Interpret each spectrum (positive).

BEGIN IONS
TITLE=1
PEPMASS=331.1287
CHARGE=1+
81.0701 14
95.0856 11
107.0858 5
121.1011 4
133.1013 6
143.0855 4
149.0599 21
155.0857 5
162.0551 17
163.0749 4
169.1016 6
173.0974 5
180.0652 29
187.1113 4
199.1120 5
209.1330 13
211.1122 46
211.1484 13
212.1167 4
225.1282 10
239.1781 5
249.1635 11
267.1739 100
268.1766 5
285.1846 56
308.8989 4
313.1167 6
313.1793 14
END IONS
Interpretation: Ion formula C17H19N2O5+; adduct and structure open. A better scan would help confirm this. RT 4.0 min.

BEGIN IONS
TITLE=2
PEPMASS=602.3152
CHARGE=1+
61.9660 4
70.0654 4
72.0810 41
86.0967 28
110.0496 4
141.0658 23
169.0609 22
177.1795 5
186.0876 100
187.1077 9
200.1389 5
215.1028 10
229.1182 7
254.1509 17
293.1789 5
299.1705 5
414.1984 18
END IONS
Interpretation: Ion C25H44N7O10+, likely [M+H]+ of C25H43N7O10; structure open. A better scan would help confirm this. RT 2.4 min.
Assigned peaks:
  414.1984: C17H28N5O7+
  254.1509: C12H20N3O3+
  229.1182: C10H17N2O4+
  215.1028: C9H15N2O4+
  200.1389: C9H18N3O2+
  187.1077: C8H15N2O3+
  186.0876: C7H12N3O3+
  169.0609: C7H9N2O3+
  141.0658: C6H9N2O2+
  86.0967: C5H12N+
  72.0810: C4H10N+
  70.0654: C4H8N+

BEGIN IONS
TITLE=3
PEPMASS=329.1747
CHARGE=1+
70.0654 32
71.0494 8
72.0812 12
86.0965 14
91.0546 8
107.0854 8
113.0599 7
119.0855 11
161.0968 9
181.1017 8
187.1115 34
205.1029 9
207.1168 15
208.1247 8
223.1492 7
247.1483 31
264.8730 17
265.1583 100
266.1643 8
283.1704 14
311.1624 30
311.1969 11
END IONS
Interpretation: Losses from the precursor: CH2O2 to 283.1704, CH2O2 + H2O to 265.1583. By mass alone: 119.0855 C9H11+, 113.0599 C6H9O2+, 107.0854 C8H11+, 91.0546 C7H7+, 86.0965 C5H12N+, 72.0812 C4H10N+, 71.0494 C4H7O+, 70.0654 C4H8N+. Often a marker: 70.0654 (proline immonium); isomers are possible. No confident formula. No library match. RT 2.9 min.

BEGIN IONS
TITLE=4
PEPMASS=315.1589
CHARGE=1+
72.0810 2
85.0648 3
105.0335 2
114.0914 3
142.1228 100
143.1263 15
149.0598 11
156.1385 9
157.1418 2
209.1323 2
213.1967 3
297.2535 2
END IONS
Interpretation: By mass alone: 156.1385 C9H18NO+, 142.1228 C8H16NO+. No confident formula. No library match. RT 3.0 min.

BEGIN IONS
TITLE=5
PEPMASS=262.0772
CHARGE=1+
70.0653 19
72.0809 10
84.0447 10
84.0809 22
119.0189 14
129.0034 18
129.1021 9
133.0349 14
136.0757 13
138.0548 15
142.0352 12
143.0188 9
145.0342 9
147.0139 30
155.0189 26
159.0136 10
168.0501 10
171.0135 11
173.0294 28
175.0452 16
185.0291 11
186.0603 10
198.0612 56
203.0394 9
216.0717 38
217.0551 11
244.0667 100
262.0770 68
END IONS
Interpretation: Losses from the precursor: H2O to 244.0667, CH2O2 to 216.0717, CH2O2 + H2O to 198.0612, C5H7NO3 to 133.0349. No confident formula. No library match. RT 0.3 min.

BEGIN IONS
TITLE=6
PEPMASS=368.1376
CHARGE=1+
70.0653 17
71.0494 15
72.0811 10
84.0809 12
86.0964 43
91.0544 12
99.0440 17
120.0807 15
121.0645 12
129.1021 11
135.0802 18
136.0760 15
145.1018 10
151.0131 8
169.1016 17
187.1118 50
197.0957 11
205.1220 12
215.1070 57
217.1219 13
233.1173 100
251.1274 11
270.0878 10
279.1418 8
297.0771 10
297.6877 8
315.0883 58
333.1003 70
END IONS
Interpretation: Losses from the precursor: H2O + NH3 to 333.1003. By mass alone: 169.1016 C13H13+, 145.1018 C11H13+, 136.0760 C8H10NO+, 120.0807 C8H10N+, 99.0440 C5H7O2+, 91.0544 C7H7+, 86.0964 C5H12N+, 84.0809 C5H10N+, 72.0811 C4H10N+, 71.0494 C4H7O+, 70.0653 C4H8N+. Often a marker: 120.0807 (phenylalanine immonium), 86.0964 (leucine or isoleucine immonium), 70.0653 (proline immonium); isomers are possible. No confident formula. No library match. RT 2.4 min.

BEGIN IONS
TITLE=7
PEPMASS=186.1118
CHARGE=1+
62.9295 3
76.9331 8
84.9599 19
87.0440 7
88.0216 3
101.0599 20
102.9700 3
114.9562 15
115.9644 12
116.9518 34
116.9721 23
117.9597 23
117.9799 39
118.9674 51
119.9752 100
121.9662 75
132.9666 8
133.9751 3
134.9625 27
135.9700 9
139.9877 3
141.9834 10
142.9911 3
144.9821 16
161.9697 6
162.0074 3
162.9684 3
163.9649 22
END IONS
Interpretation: Likely inorganic or metal-containing ion. RT 7.5 min.

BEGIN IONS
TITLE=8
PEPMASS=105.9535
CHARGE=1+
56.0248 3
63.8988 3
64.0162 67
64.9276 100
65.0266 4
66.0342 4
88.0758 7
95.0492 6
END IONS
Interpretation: No confident formula. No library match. RT 8.3 min.

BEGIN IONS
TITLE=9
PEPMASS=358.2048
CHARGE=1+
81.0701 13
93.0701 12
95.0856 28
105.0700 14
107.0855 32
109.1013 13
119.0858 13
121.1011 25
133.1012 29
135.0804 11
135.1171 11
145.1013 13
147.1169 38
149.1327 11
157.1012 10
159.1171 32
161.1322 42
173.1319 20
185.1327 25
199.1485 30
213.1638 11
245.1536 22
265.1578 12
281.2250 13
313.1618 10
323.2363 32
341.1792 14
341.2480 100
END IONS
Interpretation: Losses from the precursor: NH3 to 341.1792. By mass alone: 173.1319 C13H17+, 161.1322 C12H17+, 159.1171 C12H15+, 157.1012 C12H13+, 149.1327 C11H17+, 147.1169 C11H15+, 145.1013 C11H13+, 135.1171 C10H15+, 135.0804 C9H11O+, 133.1012 C10H13+, 121.1011 C9H13+, 119.0858 C9H11+, 109.1013 C8H13+, 107.0855 C8H11+, 105.0700 C8H9+, 95.0856 C7H11+, 93.0701 C7H9+, 81.0701 C6H9+. No confident formula. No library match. RT 4.1 min.

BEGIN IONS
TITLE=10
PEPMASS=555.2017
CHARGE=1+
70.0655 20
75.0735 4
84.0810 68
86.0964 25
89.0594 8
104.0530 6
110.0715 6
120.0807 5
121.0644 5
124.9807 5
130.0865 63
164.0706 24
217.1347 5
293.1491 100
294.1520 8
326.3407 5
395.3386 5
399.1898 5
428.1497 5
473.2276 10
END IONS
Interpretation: By mass alone: 130.0865 C6H12NO2+, 120.0807 C8H10N+, 89.0594 C4H9O2+, 86.0964 C5H12N+, 84.0810 C5H10N+, 70.0655 C4H8N+. Often a marker: 86.0964 (leucine or isoleucine immonium), 84.0810 (lysine or pipecolate immonium), 70.0655 (proline immonium); isomers are possible. No confident formula. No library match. RT 3.2 min.

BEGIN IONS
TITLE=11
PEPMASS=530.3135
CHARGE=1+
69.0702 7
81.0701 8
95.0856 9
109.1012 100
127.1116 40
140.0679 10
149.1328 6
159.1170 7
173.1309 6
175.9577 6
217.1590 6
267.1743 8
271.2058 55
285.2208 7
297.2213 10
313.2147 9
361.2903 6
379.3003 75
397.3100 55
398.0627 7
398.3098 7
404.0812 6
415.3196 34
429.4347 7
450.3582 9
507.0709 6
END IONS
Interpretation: By mass alone: 159.1170 C12H15+, 149.1328 C11H17+, 109.1012 C8H13+, 95.0856 C7H11+, 81.0701 C6H9+, 69.0702 C5H9+. No confident formula. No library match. RT 4.9 min.

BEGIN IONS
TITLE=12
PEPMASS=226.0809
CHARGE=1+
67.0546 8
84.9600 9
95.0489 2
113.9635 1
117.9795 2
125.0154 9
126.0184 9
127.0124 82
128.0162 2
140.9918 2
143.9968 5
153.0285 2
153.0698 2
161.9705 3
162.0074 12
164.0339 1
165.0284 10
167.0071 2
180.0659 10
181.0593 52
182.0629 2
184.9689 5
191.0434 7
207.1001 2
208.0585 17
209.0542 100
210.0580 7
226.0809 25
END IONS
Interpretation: Losses from the precursor: NH3 to 209.0542, CH3NO to 181.0593. By mass alone: 126.0184 C5H4NO3+, 67.0546 C5H7+. No confident formula. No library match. RT 2.4 min.

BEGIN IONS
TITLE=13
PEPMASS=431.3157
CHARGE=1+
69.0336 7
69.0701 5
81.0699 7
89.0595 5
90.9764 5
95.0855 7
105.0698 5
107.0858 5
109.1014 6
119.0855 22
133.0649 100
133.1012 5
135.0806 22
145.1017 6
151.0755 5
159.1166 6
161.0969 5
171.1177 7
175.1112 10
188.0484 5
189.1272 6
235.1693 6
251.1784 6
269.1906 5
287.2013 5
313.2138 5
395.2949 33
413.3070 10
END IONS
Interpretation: Best ion formula, uncertain: C27H43O4+. A better scan would help confirm this. RT 5.5 min.
Assigned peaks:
  413.3070: C27H41O3+ loss of H2O
  395.2949: C27H39O2+ loss of 2 H2O
  287.2013: C19H27O2+
  269.1906: C19H25O+
  235.1693: C15H23O2+
  189.1272: C13H17O+
  175.1112: C12H15O+
  171.1177: C13H15+
  161.0969: C11H13O+
  159.1166: C12H15+
  151.0755: C9H11O2+
  145.1017: C11H13+
  135.0806: C9H11O+
  133.1012: C10H13+
  133.0649: C9H9O+
  119.0855: C9H11+
  109.1014: C8H13+
  107.0858: C8H11+
  105.0698: C8H9+
  95.0855: C7H11+
  81.0699: C6H9+
  69.0701: C5H9+
  69.0336: C4H5O+

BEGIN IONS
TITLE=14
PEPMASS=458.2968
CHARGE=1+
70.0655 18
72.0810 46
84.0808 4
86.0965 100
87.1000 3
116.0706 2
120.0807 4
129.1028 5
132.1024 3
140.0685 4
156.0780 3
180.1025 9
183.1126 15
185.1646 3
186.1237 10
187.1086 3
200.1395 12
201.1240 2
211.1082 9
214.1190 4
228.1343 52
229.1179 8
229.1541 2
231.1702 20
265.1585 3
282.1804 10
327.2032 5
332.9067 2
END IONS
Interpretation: Ion C21H40N5O6+, likely [M+H]+ of C21H39N5O6; structure open. RT 3.0 min.
Assigned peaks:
  327.2032: C15H27N4O4+
  282.1804: C14H24N3O3+
  231.1702: C11H23N2O3+
  229.1179: C10H17N2O4+
  228.1343: C10H18N3O3+
  214.1190: C9H16N3O3+
  211.1082: C10H15N2O3+
  200.1395: C9H18N3O2+
  186.1237: C8H16N3O2+
  183.1126: C9H15N2O2+
  180.1025: C10H14NO2+
  129.1028: C6H13N2O+
  86.0965: C5H12N+
  72.0810: C4H10N+
  70.0655: C4H8N+

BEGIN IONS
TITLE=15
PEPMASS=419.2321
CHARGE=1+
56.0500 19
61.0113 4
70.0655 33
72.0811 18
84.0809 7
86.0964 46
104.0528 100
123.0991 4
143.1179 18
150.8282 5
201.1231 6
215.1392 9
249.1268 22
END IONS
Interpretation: Ion C18H35N4O5S+, likely [M+H]+ of C18H34N4O5S; structure open. RT 2.9 min.
Assigned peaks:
  249.1268: C10H21N2O3S+
  215.1392: C10H19N2O3+
  201.1231: C9H17N2O3+
  143.1179: C7H15N2O+
  104.0528: C4H10NS+
  86.0964: C5H12N+
  84.0809: C5H10N+
  72.0811: C4H10N+
  70.0655: C4H8N+
  61.0113: C2H5S+
  56.0500: C3H6N+

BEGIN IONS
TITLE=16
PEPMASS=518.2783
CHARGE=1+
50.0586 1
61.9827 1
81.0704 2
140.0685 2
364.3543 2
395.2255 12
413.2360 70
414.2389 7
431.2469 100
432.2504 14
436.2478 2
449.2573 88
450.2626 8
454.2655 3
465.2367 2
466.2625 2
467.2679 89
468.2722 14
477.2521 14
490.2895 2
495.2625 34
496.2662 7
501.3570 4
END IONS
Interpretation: Ranked ion formulas (unconfirmed): C25H44NO8S+, score 0.26. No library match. RT 5.2 min.

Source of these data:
Species: Mus musculus
Instrument: Q Exactive
Preparation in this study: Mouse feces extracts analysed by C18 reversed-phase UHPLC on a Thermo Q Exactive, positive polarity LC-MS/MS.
Genotype: Fpr1 knockout
Material: feces
Medium: high-fat diet
Title: SEED - Fpr1
